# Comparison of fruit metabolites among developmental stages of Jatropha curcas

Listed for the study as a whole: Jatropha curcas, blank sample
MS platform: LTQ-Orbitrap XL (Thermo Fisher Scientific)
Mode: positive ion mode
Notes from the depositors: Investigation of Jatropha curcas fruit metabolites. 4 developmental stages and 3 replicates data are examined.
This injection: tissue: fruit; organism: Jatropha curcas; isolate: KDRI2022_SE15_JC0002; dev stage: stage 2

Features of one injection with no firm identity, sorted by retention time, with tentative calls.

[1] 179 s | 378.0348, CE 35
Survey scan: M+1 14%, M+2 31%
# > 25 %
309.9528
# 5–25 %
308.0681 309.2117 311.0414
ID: Likely inorganic or metal-containing ion. A better scan would help confirm this. (p = 0.78)

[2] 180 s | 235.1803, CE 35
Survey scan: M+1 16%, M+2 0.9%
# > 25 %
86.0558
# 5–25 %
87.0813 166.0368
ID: Ion formula probably C14H23N2O+. A better scan would help confirm this. Much of the strong signal is not assigned to this ion.

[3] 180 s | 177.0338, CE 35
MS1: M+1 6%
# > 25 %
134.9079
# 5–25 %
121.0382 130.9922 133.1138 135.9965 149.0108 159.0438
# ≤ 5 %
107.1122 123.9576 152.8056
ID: Likely inorganic or metal-containing ion. (p = 0.80)

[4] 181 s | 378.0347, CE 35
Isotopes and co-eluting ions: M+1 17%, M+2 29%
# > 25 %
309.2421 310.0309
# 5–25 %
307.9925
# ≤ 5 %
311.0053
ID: Likely inorganic or metal-containing ion. A better scan would help confirm this. (p = 0.78)

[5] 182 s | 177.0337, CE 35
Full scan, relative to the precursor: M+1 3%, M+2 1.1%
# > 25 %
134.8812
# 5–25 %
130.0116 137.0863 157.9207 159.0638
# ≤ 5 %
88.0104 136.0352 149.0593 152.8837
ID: Likely inorganic or metal-containing ion. A better scan would help confirm this. (p = 0.78)

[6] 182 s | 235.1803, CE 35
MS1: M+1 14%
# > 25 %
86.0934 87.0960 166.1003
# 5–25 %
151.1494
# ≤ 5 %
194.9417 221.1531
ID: Ion formula probably C14H23N2O+. Much of the strong signal is not assigned to this ion.

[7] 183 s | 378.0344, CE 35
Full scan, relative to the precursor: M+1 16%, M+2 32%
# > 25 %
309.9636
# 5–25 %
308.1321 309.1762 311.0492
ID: Likely inorganic or metal-containing ion. A better scan would help confirm this. (p = 0.78)

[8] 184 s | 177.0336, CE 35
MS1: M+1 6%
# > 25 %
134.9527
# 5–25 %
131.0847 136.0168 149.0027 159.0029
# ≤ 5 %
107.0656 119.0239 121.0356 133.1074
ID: Likely inorganic or metal-containing ion. A better scan would help confirm this. (p = 0.78)

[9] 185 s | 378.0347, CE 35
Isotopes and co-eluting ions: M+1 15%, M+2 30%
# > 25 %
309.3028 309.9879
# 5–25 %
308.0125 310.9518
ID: Likely inorganic or metal-containing ion. A better scan would help confirm this. (p = 0.78)

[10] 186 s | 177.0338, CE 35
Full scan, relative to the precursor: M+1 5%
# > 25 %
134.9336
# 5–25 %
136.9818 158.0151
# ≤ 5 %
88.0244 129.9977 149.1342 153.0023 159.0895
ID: Likely inorganic or metal-containing ion. A better scan would help confirm this. (p = 0.78)

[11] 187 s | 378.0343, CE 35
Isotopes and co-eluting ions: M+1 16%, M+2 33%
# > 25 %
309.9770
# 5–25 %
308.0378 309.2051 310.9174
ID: Likely inorganic or metal-containing ion. A better scan would help confirm this. (p = 0.78)

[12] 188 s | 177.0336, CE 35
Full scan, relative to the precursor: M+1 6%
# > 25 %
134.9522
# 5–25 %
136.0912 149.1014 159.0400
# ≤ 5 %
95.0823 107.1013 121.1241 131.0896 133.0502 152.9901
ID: Likely inorganic or metal-containing ion. A better scan would help confirm this. (p = 0.78)

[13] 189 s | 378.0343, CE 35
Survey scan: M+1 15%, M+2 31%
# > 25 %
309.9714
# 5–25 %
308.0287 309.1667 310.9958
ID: Likely inorganic or metal-containing ion. A better scan would help confirm this. (p = 0.78)

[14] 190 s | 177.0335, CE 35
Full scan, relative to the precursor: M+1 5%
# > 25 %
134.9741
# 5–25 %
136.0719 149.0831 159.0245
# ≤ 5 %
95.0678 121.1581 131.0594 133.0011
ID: Likely inorganic or metal-containing ion. A better scan would help confirm this. (p = 0.78)

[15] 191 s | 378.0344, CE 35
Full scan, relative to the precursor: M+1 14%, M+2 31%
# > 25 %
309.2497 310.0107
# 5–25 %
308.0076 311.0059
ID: Likely inorganic or metal-containing ion. A better scan would help confirm this. (p = 0.78)

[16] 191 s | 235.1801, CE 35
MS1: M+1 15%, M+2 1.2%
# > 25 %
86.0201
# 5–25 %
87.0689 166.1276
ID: Ion formula probably C14H23N2O+. Much of the strong signal is not assigned to this ion.
